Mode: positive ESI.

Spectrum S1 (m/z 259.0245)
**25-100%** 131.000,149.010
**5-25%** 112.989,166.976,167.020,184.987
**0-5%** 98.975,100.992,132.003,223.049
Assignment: Reads as metal adduct ion. It comes off at 3 s.

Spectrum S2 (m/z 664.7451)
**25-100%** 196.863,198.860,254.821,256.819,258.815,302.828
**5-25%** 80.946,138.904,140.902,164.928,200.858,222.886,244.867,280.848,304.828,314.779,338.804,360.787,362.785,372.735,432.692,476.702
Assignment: Reads as inorganic or metal-containing ion. It comes off at 15 s.

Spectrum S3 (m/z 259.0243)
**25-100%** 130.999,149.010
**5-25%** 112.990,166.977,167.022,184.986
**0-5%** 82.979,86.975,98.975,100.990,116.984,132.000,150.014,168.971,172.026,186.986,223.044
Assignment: Reads as metal adduct ion. It comes off at 226 s.

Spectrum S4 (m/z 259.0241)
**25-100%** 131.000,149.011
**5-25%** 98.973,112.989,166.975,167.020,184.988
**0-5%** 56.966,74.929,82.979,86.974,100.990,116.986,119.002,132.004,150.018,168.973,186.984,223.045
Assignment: Reads as metal adduct ion. It comes off at 323 s.

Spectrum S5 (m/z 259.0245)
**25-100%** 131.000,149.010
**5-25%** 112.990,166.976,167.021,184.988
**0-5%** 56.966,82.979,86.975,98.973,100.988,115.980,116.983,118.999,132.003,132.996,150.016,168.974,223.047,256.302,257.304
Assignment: Reads as metal adduct ion. It comes off at 385 s.

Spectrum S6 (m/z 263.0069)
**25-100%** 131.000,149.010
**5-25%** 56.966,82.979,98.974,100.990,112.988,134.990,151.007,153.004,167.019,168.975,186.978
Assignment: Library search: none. Tentative formulas, best first: C6H7N4O6S+, score 0.09. It comes off at 387 s.

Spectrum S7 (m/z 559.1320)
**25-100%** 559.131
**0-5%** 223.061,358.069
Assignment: Reads as siloxane background ion. A better scan would help confirm this. It comes off at 507 s.

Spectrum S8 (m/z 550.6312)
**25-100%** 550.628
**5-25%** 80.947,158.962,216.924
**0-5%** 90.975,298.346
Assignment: Reads as inorganic or metal-containing ion. It comes off at 677 s.

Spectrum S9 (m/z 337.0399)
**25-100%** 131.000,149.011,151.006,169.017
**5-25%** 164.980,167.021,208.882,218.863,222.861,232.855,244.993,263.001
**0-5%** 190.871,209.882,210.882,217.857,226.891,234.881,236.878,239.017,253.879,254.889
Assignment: Reads as metal adduct ion. It comes off at 745 s.

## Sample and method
Organism: Mus musculus
MS platform: maXis
Study design: Untargeted LC-MS/MS metabolomics of mouse samples in a study of e-cigarette vapor exposure.
Method: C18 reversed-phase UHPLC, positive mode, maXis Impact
Extract: methanol
Study: SEED - - E-cig
Keywords: E-cig vapor, mouse, untargeted, metabolome
MassIVE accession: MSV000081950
